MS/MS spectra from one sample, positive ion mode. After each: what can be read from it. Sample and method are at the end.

Scan(id="S1", charge="1+", selected_ion_mz=587.4410, Mz=np.array([587.4414, 474.3576, 168.1018, 198.1124, 154.0498, 475.3611, 194.1172, 156.1022, 390.3364, 86.0965, 95.0855, 210.1129, 69.0700, 81.0699]), I=np.array([1000, 237, 104, 77, 47, 39, 33, 32, 26, 25, 25, 24, 20, 20]), assignment=["precursor", "C29H48NO4+", "C9H14NO2+", "C10H16NO3+", "C7H8NO3+", "", "C11H16NO2+", "C8H14NO2+", "C25H44NO2+", "C5H12N+", "C7H11+", "C11H16NO3+", "C5H9+", "C6H9+"])
Annotation: C35H59N2O5+; most likely C35H58N2O5 as [M+H]+. No structure assigned. Confidence 0.71. Observed at 9.4 min.

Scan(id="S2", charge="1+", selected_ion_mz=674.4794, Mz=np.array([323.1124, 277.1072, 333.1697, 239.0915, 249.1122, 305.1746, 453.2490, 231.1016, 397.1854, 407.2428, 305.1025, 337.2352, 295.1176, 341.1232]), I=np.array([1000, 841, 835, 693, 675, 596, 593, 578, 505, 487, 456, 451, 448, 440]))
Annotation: No annotation. Observed at 9.5 min.

Scan(id="S3", charge="1+", selected_ion_mz=419.3157, Mz=np.array([71.0856, 149.0233, 85.1012, 57.0702, 150.0269, 167.0340, 127.1479, 134.0964]), I=np.array([1000, 972, 574, 462, 55, 48, 46, 44]), assignment=["C5H11+", "C8H5O3+", "C6H13+", "C4H9+", "", "C8H7O4+", "C9H19+", ""])
Annotation: C26H43O4+; most likely C26H42O4 as [M+H]+. No structure assigned. Class: Benzene and substituted derivatives. Confidence 0.98. Observed at 9.6 min.
Structure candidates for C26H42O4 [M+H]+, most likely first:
- 30% Diisononyl phthalate, CC(C)CCCCCCOC(=O)c1ccccc1C(=O)OCCCCCCC(C)C
- 5% Bis(3,5,5-trimethylhexyl) phthalate, CC(CCOC(=O)c1ccccc1C(=O)OCCC(C)CC(C)(C)C)CC(C)(C)C
- 3% bis(2,4-dimethylheptyl) benzene-1,2-dicarboxylate, CCCC(C)CC(C)COC(=O)c1ccccc1C(=O)OCC(C)CC(C)CCC
- 62% something else

Scan(id="S4", charge="1+", selected_ion_mz=357.3156, Mz=np.array([357.3152, 214.1073, 340.2268, 151.1118, 163.1481, 170.1176, 339.3046, 81.0699, 121.1012, 95.0855, 123.1168, 107.0855, 109.1012, 145.1012]), I=np.array([1000, 659, 542, 462, 401, 302, 281, 234, 212, 207, 188, 171, 161, 131]), assignment=["precursor", "", "", "C10H15O+", "C12H19+", "", "C25H39+ loss of H2O", "C6H9+", "C9H13+", "C7H11+", "C9H15+", "C8H11+", "C8H13+", "C11H13+"])
Annotation: C25H41O+; most likely C25H40O as [M+H]+. No structure assigned. Confidence 0.74. Observed at 9.9 min.

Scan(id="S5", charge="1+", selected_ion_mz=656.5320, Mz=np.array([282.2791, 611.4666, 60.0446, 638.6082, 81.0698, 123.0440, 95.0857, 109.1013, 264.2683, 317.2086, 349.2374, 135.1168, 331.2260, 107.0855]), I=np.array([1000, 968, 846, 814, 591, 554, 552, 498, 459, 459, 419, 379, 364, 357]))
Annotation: Small ions: 135.1168 C10H15+, 123.0440 C7H7O2+, 109.1013 C8H13+, 107.0855 C8H11+, 95.0857 C7H11+, 81.0698 C6H9+, 60.0446 C2H6NO+. Observed at 10.4 min.

Scan(id="S6", charge="1+", selected_ion_mz=607.3907, Mz=np.array([495.2658, 439.2029, 383.1404, 551.3288, 327.0778, 496.2690, 607.3827, 440.2062, 552.3318, 57.0716, 384.1436, 194.1175, 453.3072]), I=np.array([1000, 764, 551, 467, 330, 161, 117, 103, 97, 89, 61, 61, 45]), assignment=["C30H40O4P+", "C26H32O4P+", "C22H24O4P+", "C34H48O4P+ loss of C4H8", "C18H16O4P+", "", "", "", "", "", "", "", ""])
Annotation: C38H56O4P+; most likely C38H55O4P as [M+H]+. No structure assigned. Class: Organic phosphoric acids and derivatives. Confidence 0.84. Observed at 10.5 min.
Structure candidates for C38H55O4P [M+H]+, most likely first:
- 20% CC(C)(C)c1ccc(OP(=O)(Oc2ccc(C(C)(C)C)cc2C(C)(C)C)Oc2ccc(C(C)(C)C)cc2C(C)(C)C)cc1 (in silico)
- 80% something else

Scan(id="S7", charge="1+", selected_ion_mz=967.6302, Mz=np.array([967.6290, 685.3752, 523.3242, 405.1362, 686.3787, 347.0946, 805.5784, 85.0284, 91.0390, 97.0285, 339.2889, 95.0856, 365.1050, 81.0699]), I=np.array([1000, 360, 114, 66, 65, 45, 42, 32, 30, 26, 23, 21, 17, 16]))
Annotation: Neutral losses: C6H10O5 to 805.5784. Small ions: 97.0285 C5H5O2+, 95.0856 C7H11+, 91.0390 C3H7O3+, 85.0284 C4H5O2+. Observed at 10.5 min.

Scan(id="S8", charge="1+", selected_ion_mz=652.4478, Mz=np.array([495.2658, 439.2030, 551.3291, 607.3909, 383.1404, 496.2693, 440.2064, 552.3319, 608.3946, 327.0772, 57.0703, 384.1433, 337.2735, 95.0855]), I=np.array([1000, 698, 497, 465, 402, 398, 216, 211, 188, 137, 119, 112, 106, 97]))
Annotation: Neutral losses: C2H7N to 607.3909. Small ions: 95.0855 C7H11+, 57.0703 C4H9+. Observed at 10.5 min.

Scan(id="S9", charge="1+", selected_ion_mz=907.6976, Mz=np.array([907.6982, 317.2086, 651.4591, 81.0699, 611.4639, 95.0855, 67.0543, 577.5178, 277.2162, 109.1012, 71.0856, 83.0855, 93.0699, 69.0700]), I=np.array([1000, 220, 161, 139, 136, 132, 108, 98, 95, 87, 65, 63, 62, 62]), assignment=["precursor", "C18H30NaO3+", "C39H64NaO6+", "C6H9+", "C37H64NaO5+", "C7H11+", "C5H7+", "", "C18H29O2+", "C8H13+", "C5H11+", "C6H11+", "C7H9+", "C5H9+"])
Annotation: Ion formula probably C55H96NaO8+. Observed at 11.1 min.

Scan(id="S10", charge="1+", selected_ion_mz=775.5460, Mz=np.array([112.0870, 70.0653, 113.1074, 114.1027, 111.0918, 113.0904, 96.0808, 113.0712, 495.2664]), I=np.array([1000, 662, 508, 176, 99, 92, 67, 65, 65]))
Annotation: Small ions: 114.1027 C5H12N3+, 113.1074 C6H13N2+, 113.0712 C5H9N2O+, 112.0870 C5H10N3+, 111.0918 C6H11N2+, 96.0808 C6H10N+, 70.0653 C4H8N+. Often a marker: 70.0653 (proline immonium); isomers are possible. Observed at 11.2 min.

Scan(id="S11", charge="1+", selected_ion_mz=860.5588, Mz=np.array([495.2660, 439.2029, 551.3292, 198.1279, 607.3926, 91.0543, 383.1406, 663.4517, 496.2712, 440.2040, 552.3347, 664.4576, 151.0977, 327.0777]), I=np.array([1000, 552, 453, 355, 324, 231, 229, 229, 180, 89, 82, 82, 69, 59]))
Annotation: Small ions: 151.0977 C7H11N4+, 91.0543 C7H7+. Often a marker: 91.0543 (benzyl or tropylium); isomers are possible. Observed at 11.2 min.

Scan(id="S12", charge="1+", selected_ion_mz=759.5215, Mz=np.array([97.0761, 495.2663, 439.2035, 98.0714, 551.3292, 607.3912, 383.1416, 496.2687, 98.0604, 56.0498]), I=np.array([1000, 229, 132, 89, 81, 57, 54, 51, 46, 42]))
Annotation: Small ions: 98.0714 C4H8N3+, 97.0761 C5H9N2+. Observed at 11.2 min.

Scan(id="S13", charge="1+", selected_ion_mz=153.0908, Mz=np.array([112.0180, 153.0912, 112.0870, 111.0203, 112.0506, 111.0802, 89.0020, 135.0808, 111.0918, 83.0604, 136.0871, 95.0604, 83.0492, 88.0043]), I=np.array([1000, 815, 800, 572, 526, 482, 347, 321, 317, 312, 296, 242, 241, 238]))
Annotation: Neutral losses: H2O to 135.0808, C2H2O to 111.0802. Small ions: 136.0871 C7H10N3+, 135.0808 C9H11O+, 112.0870 C5H10N3+, 112.0506 C4H6N3O+, 111.0918 C6H11N2+, 111.0802 C7H11O+, 95.0604 C5H7N2+, 83.0604 C4H7N2+, 83.0492 C5H7O+. Observed at 11.2 min.

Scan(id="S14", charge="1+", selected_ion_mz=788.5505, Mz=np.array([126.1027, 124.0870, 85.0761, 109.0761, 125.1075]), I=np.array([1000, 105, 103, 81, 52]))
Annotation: Small ions: 126.1027 C6H12N3+, 125.1075 C7H13N2+, 124.0870 C6H10N3+, 109.0761 C6H9N2+, 85.0761 C4H9N2+. Observed at 11.2 min.

Scan(id="S15", charge="1+", selected_ion_mz=189.1138, Mz=np.array([149.0821, 148.0869, 67.0292, 107.0604, 189.1136, 149.0236, 108.0561, 122.0714, 149.0595, 80.0495, 150.0889, 163.0979, 173.0822, 108.9044]), I=np.array([1000, 379, 343, 331, 162, 151, 119, 86, 79, 72, 68, 60, 54, 43]), assignment=["C7H9N4+ loss of C3H4", "C8H10N3+ loss of C2H3N", "C3H3N2+", "C6H7N2+ loss of C4H6N2", "precursor", "", "C5H6N3+ loss of C5H7N", "C6H8N3+ loss of C4H5N", "", "C5H6N+", "", "C8H11N4+ loss of C2H2", "C9H9N4+ loss of CH4", ""])
Annotation: Ion formula C10H13N4+; adduct and structure open. This scan alone may not settle the call. Confidence 0.94. Observed at 11.5 min.

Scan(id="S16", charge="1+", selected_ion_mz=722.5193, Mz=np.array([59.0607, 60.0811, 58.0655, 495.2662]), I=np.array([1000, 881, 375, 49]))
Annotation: Small ions: 60.0811 C3H10N+, 59.0607 C2H7N2+, 58.0655 C3H8N+. Observed at 11.5 min.

Scan(id="S17", charge="1+", selected_ion_mz=932.7881, Mz=np.array([653.4742, 81.0699, 335.2193, 95.0855, 67.0544, 109.1012, 93.0700, 121.1013, 83.0855, 333.2040, 69.0700, 615.4983, 107.0856, 603.5319]), I=np.array([1000, 771, 725, 708, 608, 508, 410, 397, 389, 382, 362, 337, 319, 280]), assignment=["", "C6H9+", "", "C7H11+", "C5H7+", "C8H13+", "C7H9+", "C9H13+", "C6H11+", "", "C5H9+", "C39H67O5+", "C8H11+", ""])
Annotation: Ion formula C57H106NO8+; adduct and structure open. Confidence 0.96. Observed at 11.7 min.

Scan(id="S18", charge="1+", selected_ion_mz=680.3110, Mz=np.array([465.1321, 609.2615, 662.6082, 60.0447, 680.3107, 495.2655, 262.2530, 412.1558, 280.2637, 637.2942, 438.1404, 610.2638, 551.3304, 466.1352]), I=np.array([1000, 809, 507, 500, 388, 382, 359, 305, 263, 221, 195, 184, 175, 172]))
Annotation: Small ions: 60.0447 C2H6NO+. Observed at 11.8 min.

Scan(id="S19", charge="1+", selected_ion_mz=917.7174, Mz=np.array([917.7192, 637.4798, 81.0699, 95.0855, 67.0543, 319.2241, 93.0699, 109.1012, 317.2094, 121.1012, 69.0699, 83.0854, 135.1166, 638.4841]), I=np.array([1000, 247, 219, 204, 170, 123, 96, 83, 81, 80, 71, 66, 64, 62]), assignment=["precursor", "C39H66NaO5+", "C6H9+", "C7H11+", "C5H7+", "C18H32NaO3+", "C7H9+", "C8H13+", "C18H30NaO3+", "C9H13+", "C5H9+", "C6H11+", "C10H15+", ""])
Annotation: C57H98NaO7+; most likely C57H98O7 as [M+Na]+. No structure assigned. Confidence 0.71. Observed at 11.9 min.

Scan(id="S20", charge="1+", selected_ion_mz=955.7566, Mz=np.array([955.7541, 673.4991, 81.0699, 353.2296, 95.0855, 67.0544, 675.5138, 109.1012, 83.0856, 657.5046, 674.4991, 672.4864, 639.4958, 121.1011]), I=np.array([1000, 144, 98, 90, 83, 62, 53, 51, 49, 49, 48, 41, 39, 39]), assignment=["precursor", "", "C6H9+", "C18H34NaO5+", "C7H11+", "C5H7+", "", "C8H13+", "C6H11+", "C39H70NaO6+", "", "", "C39H68NaO5+", "C9H13+"])
Annotation: Ion formula probably C57H104NaO9+. Confidence 0.55. Observed at 11.9 min.

Scan(id="S21", charge="1+", selected_ion_mz=909.7125, Mz=np.array([909.7125, 335.2190, 653.4734, 333.2032, 629.4745, 95.0856, 81.0699, 67.0544, 613.4763, 334.2072, 109.1012, 654.4747, 83.0855, 652.4614]), I=np.array([1000, 140, 126, 76, 73, 62, 57, 51, 41, 39, 37, 30, 28, 28]), assignment=["precursor", "C18H32NaO4+", "C39H66NaO6+", "C18H30NaO4+", "C37H66NaO6+", "C7H11+", "C6H9+", "C5H7+", "", "", "C8H13+", "", "C6H11+", ""])
Annotation: Ion formula probably C55H98NaO8+. Observed at 12.1 min.

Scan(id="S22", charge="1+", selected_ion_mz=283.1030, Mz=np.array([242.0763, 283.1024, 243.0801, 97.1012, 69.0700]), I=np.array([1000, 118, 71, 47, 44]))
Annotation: Formula candidates: C14H20ClN2S+ (75% of fragment height). Observed at 12.1 min.

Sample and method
Organism or sample type: Alternaria
Mass spectrometer: Q Exactive
Material: fungal culture extract
Extract: ethyl acetate
Method: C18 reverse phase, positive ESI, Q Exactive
Time: 3 weeks
Study: Chemical and Genetic Fungal Diversity
